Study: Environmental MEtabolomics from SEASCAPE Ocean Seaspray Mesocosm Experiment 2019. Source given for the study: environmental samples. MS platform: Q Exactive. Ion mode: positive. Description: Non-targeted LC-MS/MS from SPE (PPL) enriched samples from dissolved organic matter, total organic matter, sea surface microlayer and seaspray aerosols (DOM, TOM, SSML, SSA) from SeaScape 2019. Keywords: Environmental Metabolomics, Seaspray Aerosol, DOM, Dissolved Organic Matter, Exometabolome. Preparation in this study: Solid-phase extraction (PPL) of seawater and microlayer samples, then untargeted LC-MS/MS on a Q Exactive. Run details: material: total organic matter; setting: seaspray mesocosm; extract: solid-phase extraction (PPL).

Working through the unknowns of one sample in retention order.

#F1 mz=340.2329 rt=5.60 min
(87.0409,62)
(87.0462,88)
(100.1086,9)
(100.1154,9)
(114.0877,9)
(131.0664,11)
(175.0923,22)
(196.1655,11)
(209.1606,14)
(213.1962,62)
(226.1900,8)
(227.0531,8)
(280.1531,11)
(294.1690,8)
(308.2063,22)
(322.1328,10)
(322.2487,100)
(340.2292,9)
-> Tentative composition C15H34NO7+. Another ion of the same compound would help confirm this. Some main peaks are unassigned, so the spectrum may be mixed.

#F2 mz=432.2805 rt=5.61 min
(87.0439,8) "C4H7O2+"
(89.0596,100) "C4H9O2+"
(90.0635,2)
(107.0701,8) "C4H11O3+"
(110.0716,2)
(117.0550,4)
(122.0722,3)
(123.0799,3)
(124.0765,2)
(124.0873,2)
(130.0867,3)
(131.0708,2)
(133.0860,66) "C6H13O3+"
(177.1122,8) "C8H17O4+"
-> [M+NH4]+ of C18H38O10, probably Nonaethylene glycol, OCCOCCOCCOCCOCCOCCOCCOCCOCCO. Class: Organooxygen compounds.
Chance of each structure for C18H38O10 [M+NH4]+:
  Nonaethylene glycol, OCCOCCOCCOCCOCCOCCOCCOCCOCCO, p=84%
  none of these, p=16%

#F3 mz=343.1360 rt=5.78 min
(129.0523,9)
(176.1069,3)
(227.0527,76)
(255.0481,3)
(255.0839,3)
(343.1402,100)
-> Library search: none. Ranked ion formulas (unconfirmed): C14H24NaO8+, score 0.78. The first would be C14H24O8 as [M+Na]+. If C14H24NaO8+: fragments: 255.0839 C10H16NaO6+, 227.0527 C8H12NaO6+, 129.0523 C4H10NaO3+.

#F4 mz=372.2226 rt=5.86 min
(59.0489,7) "C3H7O+"
(87.0438,3)
(89.0595,26) "C4H9O2+"
(103.0387,2)
(107.0701,2)
(117.0545,100) "C5H9O3+"
(133.0858,18) "C6H13O3+"
(161.0809,5) "C7H13O4+"
(177.1122,2)
(372.2207,4) "C15H34NO9+ precursor"
-> [M+NH4]+ of C15H30O9, probably COC(=O)COCCOCCOCCOCCOCCOCCO. Class: Carboxylic acids and derivatives.
Chance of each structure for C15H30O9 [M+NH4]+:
  COC(=O)COCCOCCOCCOCCOCCOCCO, p=73%
  O=C(O)CCOCCOCCOCCOCCOCCOCCO, p=5%
  none of these, p=22%

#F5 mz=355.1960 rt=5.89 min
(59.0490,11) "C3H7O+"
(87.0439,5) "C4H7O2+"
(89.0595,26) "C4H9O2+"
(107.0701,2)
(117.0545,100) "C5H9O3+"
(133.0858,10) "C6H13O3+"
(161.0808,2)
-> [M+H]+ of C15H30O9; best candidate, uncertain: COC(=O)COCCOCCOCCOCCOCCOCCO. Class: Carboxylic acids and derivatives.
Chance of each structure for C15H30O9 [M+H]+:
  COC(=O)COCCOCCOCCOCCOCCOCCO, p=62%
  none of these, p=38%

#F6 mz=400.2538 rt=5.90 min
(59.0489,6) "C3H7O+"
(87.0439,3)
(89.0595,25) "C4H9O2+"
(117.0545,100) "C5H9O3+"
(118.0580,5)
(133.0859,21) "C6H13O3+"
(161.0809,6) "C7H13O4+"
(177.1125,2)
(400.2546,5) "C17H38NO9+ precursor"
-> C17H38NO9+; most likely C17H34O9 as [M+NH4]+. No structure assigned. Class: Carboxylic acids and derivatives.
Chance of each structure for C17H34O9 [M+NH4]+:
  CCOCCOCCOCCOCCOCCOCCOCC(=O)OC, p=50%
  CCOC(=O)CCOCCOCCOCCOCCOCCOCCO, p=14%
  none of these, p=36%

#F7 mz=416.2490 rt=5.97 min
(59.0490,6) "C3H7O+"
(87.0439,5) "C4H7O2+"
(89.0595,29) "C4H9O2+"
(107.0701,2)
(117.0546,100) "C5H9O3+"
(133.0860,17) "C6H13O3+"
(161.0811,6) "C7H13O4+"
(177.1122,2)
(416.2478,5) "C17H38NO10+ precursor"
-> [M+NH4]+ of C17H34O10, probably COC(=O)COCCOCCOCCOCCOCCOCCOCCO. Class: Carboxylic acids and derivatives.
Chance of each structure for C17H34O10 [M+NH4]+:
  COC(=O)COCCOCCOCCOCCOCCOCCOCCO, p=70%
  O=C(O)CCOCCOCCOCCOCCOCCOCCOCCO, p=4%
  none of these, p=26%

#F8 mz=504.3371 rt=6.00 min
(87.0439,13) "C4H7O2+"
(89.0595,100) "C4H9O2+"
(90.0631,3)
(99.0442,3)
(103.0388,24) "C4H7O3+"
(104.1075,2)
(107.0702,10) "C4H11O3+"
(117.0548,3)
(122.0714,11)
(124.0872,4)
(131.0708,5) "C6H11O3+"
(133.0859,69) "C6H13O3+"
(134.0901,3)
(138.0549,2)
(147.0654,2)
(177.1120,7) "C8H17O4+"
-> C22H50NO11+; most likely C22H46O11 as [M+NH4]+. No structure assigned. Class: Organooxygen compounds.
Chance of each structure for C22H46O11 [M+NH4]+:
  CCOCCOCCOCCOCCOCCOCCOCCOCCOCCOCCO, p=10%
  OCCOCCOCCOCCOCCCCOCCOCCOCCOCCOCCO, p=7%
  none of these, p=83%

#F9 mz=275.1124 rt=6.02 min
(57.0332,13) "C3H5O+"
(117.0544,19) "C5H9O3+"
(122.0602,9)
(136.0760,6)
(159.0651,100) "C7H11O4+"
(159.1162,6)
(187.1117,9)
(188.1075,6)
(201.0907,6)
(201.1270,5)
(204.1383,9)
(215.1057,10)
(229.0975,8)
(229.1230,10)
(230.1175,17)
(242.1059,9)
(257.0971,8)
(257.1300,23)
-> Tentative composition C12H19O7+.
Chance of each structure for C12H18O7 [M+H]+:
  2,3-diacetyloxypropyl 4-oxopentanoate, CC(=O)CCC(=O)OCC(COC(C)=O)OC(C)=O, p=20%
  CC(=O)CCC(=O)OC(COC(C)=O)COC(C)=O (in silico), p=9%
  none of these, p=71%

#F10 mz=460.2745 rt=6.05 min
(59.0490,6) "C3H7O+"
(87.0438,5) "C4H7O2+"
(89.0595,35) "C4H9O2+"
(90.0629,2)
(107.0702,3)
(117.0545,100) "C5H9O3+"
(122.0714,3)
(133.0859,19) "C6H13O3+"
(161.0809,6) "C7H13O4+"
(177.1122,3)
(460.2778,3) "C19H42NO11+ precursor"
-> [M+NH4]+ of C19H38O11, probably COC(=O)COCCOCCOCCOCCOCCOCCOCCOCCO. Class: Carboxylic acids and derivatives.
Chance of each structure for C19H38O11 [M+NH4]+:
  COC(=O)COCCOCCOCCOCCOCCOCCOCCOCCO, p=73%
  O=C(O)CCOCCOCCOCCOCCOCCOCCOCCOCCO, p=5%
  none of these, p=22%

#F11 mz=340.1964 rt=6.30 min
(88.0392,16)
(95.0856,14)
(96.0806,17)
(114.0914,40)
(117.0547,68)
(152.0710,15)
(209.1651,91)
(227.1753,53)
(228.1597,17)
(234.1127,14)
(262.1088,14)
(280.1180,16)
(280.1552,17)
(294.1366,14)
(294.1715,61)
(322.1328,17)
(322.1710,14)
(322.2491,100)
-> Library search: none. No formula scored well. By mass alone: 152.0710 C8H10NO2+, 117.0547 C5H9O3+, 114.0914 C6H12NO+, 96.0806 C6H10N+, 95.0856 C7H11+, 88.0392 C3H6NO2+.

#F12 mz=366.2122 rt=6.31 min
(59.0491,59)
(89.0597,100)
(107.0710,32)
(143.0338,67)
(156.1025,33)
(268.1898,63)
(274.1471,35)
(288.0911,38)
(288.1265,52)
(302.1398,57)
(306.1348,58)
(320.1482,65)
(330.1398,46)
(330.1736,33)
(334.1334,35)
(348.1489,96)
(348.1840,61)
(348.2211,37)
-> Tentative composition C16H32NO8+.

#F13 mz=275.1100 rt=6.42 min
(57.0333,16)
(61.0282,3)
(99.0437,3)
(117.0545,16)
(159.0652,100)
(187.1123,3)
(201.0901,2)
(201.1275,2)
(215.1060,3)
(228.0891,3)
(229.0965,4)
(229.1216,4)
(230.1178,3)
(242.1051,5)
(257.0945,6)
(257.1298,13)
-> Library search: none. No formula scored well. By mass alone: 117.0545 C5H9O3+, 57.0333 C3H5O+.

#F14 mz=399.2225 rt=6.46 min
(59.0490,11) "C3H7O+"
(87.0439,5) "C4H7O2+"
(89.0596,28) "C4H9O2+"
(107.0702,3)
(117.0546,100) "C5H9O3+"
(118.0579,3)
(133.0860,10) "C6H13O3+"
(161.0814,2)
-> [M+H]+ of C17H34O10; best candidate, uncertain: COC(=O)COCCOCCOCCOCCOCCOCCOCCO.
Chance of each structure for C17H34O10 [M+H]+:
  COC(=O)COCCOCCOCCOCCOCCOCCOCCO, p=60%
  O=C(O)CCOCCOCCOCCOCCOCCOCCOCCO, p=5%
  none of these, p=35%

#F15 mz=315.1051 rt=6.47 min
(113.0596,5) "C6H9O2+"
(117.0546,36) "C5H9O3+"
(123.0799,3)
(173.0817,5) "C8H13O4+"
(191.0920,5) "C8H15O5+"
(213.1280,3)
(227.1071,4)
(233.1017,8) "C10H17O6+"
(241.1233,4)
(251.1080,3)
(255.0842,100) "C10H16NaO6+"
(269.1184,4)
(269.1545,5)
(273.1227,3)
(297.0874,4)
(297.1188,3)
(297.1523,3)
(315.1061,96) "C12H20NaO8+ precursor"
-> Tentative composition C12H20NaO8+. This spectrum alone may not be enough to confirm it.
Chance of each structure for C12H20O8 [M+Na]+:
  [3-(2,3-diacetyloxypropoxy)-2-hydroxypropyl] acetate, CC(=O)OCC(O)COCC(COC(C)=O)OC(C)=O, p=6%
  CC(=O)OCC(COCC(CO)OC(C)=O)OC(C)=O, p=4%
  [2-(2,3-diacetyloxypropoxy)-3-hydroxypropyl] acetate, CC(=O)OCC(CO)OCC(COC(C)=O)OC(C)=O, p=3%
  none of these, p=87%

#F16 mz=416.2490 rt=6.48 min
(59.0489,7) "C3H7O+"
(87.0438,3)
(89.0595,27) "C4H9O2+"
(107.0700,2)
(117.0545,100) "C5H9O3+"
(118.0578,5)
(133.0858,16) "C6H13O3+"
(161.0808,5) "C7H13O4+"
(177.1122,2)
-> [M+NH4]+ of C17H34O10, probably COC(=O)COCCOCCOCCOCCOCCOCCOCCO. Class: Carboxylic acids and derivatives.
Chance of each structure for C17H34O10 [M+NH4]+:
  COC(=O)COCCOCCOCCOCCOCCOCCOCCO, p=70%
  O=C(O)CCOCCOCCOCCOCCOCCOCCOCCO, p=4%
  none of these, p=26%

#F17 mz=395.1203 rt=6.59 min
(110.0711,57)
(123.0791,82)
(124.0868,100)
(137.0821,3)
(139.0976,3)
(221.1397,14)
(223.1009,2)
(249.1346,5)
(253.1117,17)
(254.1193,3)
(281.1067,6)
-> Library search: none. Ranked ion formulas (unconfirmed): C17H23N4O3S2+, score 0.50; C16H19N4O8+, score 0.08. The first would be C17H22N4O3S2 as [M+H]+. If C17H23N4O3S2+: assigned ions: 281.1067 C12H17N4O2S+, 253.1117 C11H17N4OS+, 249.1346 C12H17N4O2+, 124.0868 C6H10N3+, 110.0711 C5H8N3+.

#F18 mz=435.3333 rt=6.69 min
(96.0807,7) "C6H10N+"
(113.1073,10) "C6H13N2+"
(114.0913,67) "C6H12NO+"
(115.0946,5)
(191.1545,2)
(208.1810,9) "C12H22N3+"
(209.1651,97) "C12H21N2O+"
(210.1492,4)
(210.1681,15)
(226.1917,45) "C12H24N3O+"
(227.1951,7)
(228.1595,3)
(321.2654,7) "C18H33N4O+"
(322.2491,100) "C18H32N3O2+"
(323.2526,26)
(339.2759,16) "C18H35N4O2+"
(340.2798,4)
(435.3333,42) "C24H43N4O3+ precursor"
-> Tentative composition C24H43N4O3+.

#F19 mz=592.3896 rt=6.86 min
(87.0438,13) "C4H7O2+"
(89.0595,100) "C4H9O2+"
(90.0633,2)
(103.0388,11) "C4H7O3+"
(107.0701,9) "C4H11O3+"
(122.0712,4)
(131.0707,3)
(133.0859,52) "C6H13O3+"
(134.0900,4)
(140.1071,6)
(177.1120,6) "C8H17O4+"
-> C26H58NO13+; most likely C26H54O13 as [M+NH4]+. No structure assigned. Class: Organooxygen compounds.
Chance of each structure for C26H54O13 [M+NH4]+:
  CCOCCOCCOCCOCCOCCOCCOCCOCCOCCOCCOCCOCCO, p=43%
  OCCOCCOCCOCCOCCOCCCCOCCOCCOCCOCCOCCOCCO, p=5%
  none of these, p=52%

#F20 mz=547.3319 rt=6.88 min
(87.0438,12) "C4H7O2+"
(89.0595,100) "C4H9O2+"
(107.0700,9) "C4H11O3+"
(117.0545,7) "C5H9O3+"
(122.0710,5)
(131.0696,3)
(133.0858,44) "C6H13O3+"
(177.1117,3)
-> [M+H]+ of C24H50O13, probably dodecaethylene glycol, OCCOCCOCCOCCOCCOCCOCCOCCOCCOCCOCCOCCO. Class: Organooxygen compounds.
Chance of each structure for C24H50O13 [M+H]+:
  dodecaethylene glycol, OCCOCCOCCOCCOCCOCCOCCOCCOCCOCCOCCOCCO, p=84%
  none of these, p=16%

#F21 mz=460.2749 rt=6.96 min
(59.0490,8) "C3H7O+"
(87.0439,4)
(89.0596,28) "C4H9O2+"
(103.0390,2)
(107.0702,3)
(117.0546,100) "C5H9O3+"
(118.0580,5)
(133.0860,18) "C6H13O3+"
(161.0811,5) "C7H13O4+"
(177.1126,2)
-> [M+NH4]+ of C19H38O11, probably COC(=O)COCCOCCOCCOCCOCCOCCOCCOCCO. Class: Carboxylic acids and derivatives.
Chance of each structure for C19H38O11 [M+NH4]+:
  COC(=O)COCCOCCOCCOCCOCCOCCOCCOCCO, p=73%
  O=C(O)CCOCCOCCOCCOCCOCCOCCOCCOCCO, p=5%
  none of these, p=22%

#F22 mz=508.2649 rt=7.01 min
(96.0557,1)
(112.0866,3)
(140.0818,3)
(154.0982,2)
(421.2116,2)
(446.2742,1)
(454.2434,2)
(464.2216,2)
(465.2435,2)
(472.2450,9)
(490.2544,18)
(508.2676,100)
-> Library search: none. Ranked ion formulas (unconfirmed): C25H38N3O8+, score 0.73. The first would be C25H37N3O8 as [M+H]+. If C25H38N3O8+: assigned ions: 490.2544 C25H36N3O7+, 472.2450 C25H34N3O6+, 454.2434 C23H36NO8+, 154.0982 C7H12N3O+, 140.0818 C6H10N3O+, 112.0866 C5H10N3+, 96.0557 C4H6N3+. Mass differences fit H2O to 490.2544.

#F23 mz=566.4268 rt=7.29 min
(96.0805,15) "C6H10N+"
(114.0912,63) "C6H12NO+"
(209.1649,86) "C12H21N2O+"
(210.1673,15)
(226.1914,29) "C12H24N3O+"
(227.1745,11) "C12H23N2O2+"
(228.1594,52) "C12H22NO3+"
(321.2650,10) "C18H33N4O+"
(322.2486,100) "C18H32N3O2+"
(323.2538,28)
(339.2755,30) "C18H35N4O2+"
(341.2424,30)
(435.3327,55) "C24H43N4O3+"
(436.3359,24)
(453.3430,17) "C24H45N4O4+"
(548.4171,33) "C30H54N5O4+"
(549.4198,25)
(566.4274,80) "C30H56N5O5+ precursor"
-> Tentative composition C30H56N5O5+.
Chance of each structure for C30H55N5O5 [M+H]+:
  O=C1CCCCCNC(=O)CCCCCNC(=O)CCCCCNC(=O)CCCCCNC(=O)CCCCCN1, p=11%
  N#CCCCCCNC(=O)CCCCCNC(=O)CCCCCNC(=O)CCCCCNC(=O)CCCCCO (in silico), p=7%
  none of these, p=82%

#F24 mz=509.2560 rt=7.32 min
(447.2204,91) "C19H36NaO10+"
(465.2294,100) "C19H38NaO11+"
-> [M+Na]+ of C21H42O12; best candidate, uncertain: COC(=O)COCCOCCOCCOCCOCCOCCOCCOCCOCCO. Another ion of the same compound would help confirm this.

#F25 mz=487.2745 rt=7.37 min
(59.0489,12) "C3H7O+"
(87.0438,5) "C4H7O2+"
(89.0594,27) "C4H9O2+"
(107.0703,3)
(117.0544,100) "C5H9O3+"
(122.0709,4)
(133.0857,13) "C6H13O3+"
(161.0800,3)
-> [M+H]+ of C21H42O12; best candidate, uncertain: COC(=O)COCCOCCOCCOCCOCCOCCOCCOCCOCCO. Class: Carboxylic acids and derivatives.
Chance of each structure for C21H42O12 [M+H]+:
  COC(=O)COCCOCCOCCOCCOCCOCCOCCOCCOCCO, p=63%
  O=C(O)CCOCCOCCOCCOCCOCCOCCOCCOCCOCCO, p=7%
  none of these, p=30%
